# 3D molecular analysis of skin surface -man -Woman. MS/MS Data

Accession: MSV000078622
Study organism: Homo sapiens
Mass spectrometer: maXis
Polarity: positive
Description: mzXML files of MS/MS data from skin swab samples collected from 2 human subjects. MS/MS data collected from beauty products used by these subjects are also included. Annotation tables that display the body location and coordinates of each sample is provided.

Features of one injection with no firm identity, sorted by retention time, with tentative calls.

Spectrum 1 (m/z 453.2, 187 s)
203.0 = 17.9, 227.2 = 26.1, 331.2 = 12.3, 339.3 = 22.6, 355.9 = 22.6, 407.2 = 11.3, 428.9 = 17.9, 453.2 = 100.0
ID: Best ion formula, uncertain: C18H38KO10+. Another ion of the same compound would help confirm this.

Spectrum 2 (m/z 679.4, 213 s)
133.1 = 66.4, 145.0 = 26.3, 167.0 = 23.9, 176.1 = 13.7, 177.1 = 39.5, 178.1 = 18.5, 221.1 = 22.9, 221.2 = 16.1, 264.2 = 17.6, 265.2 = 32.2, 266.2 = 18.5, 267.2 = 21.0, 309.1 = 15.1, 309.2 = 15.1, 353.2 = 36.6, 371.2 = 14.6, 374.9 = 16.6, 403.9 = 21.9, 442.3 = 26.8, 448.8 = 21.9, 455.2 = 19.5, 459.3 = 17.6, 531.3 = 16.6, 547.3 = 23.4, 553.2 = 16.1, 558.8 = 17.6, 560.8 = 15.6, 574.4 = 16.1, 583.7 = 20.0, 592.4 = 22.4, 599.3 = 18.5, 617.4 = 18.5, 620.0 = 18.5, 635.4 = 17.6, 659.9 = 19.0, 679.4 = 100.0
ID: Best ion formula, uncertain: C30H63O16+. This spectrum alone may not be enough to confirm it.

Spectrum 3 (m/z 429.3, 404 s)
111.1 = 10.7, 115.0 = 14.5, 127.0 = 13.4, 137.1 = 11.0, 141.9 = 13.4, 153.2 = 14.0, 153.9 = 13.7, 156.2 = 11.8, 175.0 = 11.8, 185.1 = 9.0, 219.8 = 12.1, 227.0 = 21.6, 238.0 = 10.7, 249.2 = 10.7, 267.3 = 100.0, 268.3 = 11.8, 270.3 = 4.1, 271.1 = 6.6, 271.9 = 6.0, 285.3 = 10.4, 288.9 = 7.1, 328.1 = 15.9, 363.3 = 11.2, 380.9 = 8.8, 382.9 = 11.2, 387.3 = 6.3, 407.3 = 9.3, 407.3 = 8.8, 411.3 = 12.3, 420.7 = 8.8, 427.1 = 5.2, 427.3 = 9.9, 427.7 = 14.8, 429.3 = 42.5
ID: Best ion formula, uncertain: C22H46NaO6+. Another ion of the same compound would help confirm this.

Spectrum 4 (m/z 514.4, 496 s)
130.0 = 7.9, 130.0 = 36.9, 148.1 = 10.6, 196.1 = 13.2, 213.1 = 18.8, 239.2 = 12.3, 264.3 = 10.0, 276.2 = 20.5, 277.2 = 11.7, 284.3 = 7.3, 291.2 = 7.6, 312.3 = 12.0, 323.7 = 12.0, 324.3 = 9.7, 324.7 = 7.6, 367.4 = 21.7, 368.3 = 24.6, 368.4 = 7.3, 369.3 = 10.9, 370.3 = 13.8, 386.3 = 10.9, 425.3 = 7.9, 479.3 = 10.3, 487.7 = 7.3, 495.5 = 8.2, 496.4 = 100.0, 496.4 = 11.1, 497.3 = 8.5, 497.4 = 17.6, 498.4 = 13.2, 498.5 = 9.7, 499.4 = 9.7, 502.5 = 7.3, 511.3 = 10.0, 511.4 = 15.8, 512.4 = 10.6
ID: Best ion formula, uncertain: C29H56NO6+.

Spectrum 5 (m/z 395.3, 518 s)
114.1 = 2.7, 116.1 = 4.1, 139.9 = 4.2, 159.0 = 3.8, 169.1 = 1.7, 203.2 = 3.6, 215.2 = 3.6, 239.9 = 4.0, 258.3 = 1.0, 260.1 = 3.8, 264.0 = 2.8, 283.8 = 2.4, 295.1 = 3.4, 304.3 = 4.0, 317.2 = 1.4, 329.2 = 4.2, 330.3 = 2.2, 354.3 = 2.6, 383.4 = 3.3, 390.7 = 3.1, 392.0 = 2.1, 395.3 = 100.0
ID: Best ion formula, uncertain: C22H44NaO4+. Another ion of the same compound would help confirm this.

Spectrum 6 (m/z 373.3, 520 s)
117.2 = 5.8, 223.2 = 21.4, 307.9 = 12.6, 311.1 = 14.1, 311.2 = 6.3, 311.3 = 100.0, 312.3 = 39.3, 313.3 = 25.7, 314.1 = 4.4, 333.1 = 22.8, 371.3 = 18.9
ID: [M+H]+ of C22H44O4; a weak lead is 2-(2-hydroxyethoxy)ethyl octadecanoate, CCCCCCCCCCCCCCCCCC(=O)OCCOCCO or something close to it.

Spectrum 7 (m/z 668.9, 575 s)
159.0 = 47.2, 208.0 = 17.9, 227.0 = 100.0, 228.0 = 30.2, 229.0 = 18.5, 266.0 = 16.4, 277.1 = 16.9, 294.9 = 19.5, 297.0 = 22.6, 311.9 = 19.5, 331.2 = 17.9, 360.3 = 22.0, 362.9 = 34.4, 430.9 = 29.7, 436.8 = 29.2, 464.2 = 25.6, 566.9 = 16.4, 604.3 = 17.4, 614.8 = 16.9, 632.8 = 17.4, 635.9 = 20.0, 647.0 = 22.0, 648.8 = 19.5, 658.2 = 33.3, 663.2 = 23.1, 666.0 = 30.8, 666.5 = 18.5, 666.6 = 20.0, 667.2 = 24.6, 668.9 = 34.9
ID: Reads as inorganic or metal-containing ion. Estimated probability 0.65.
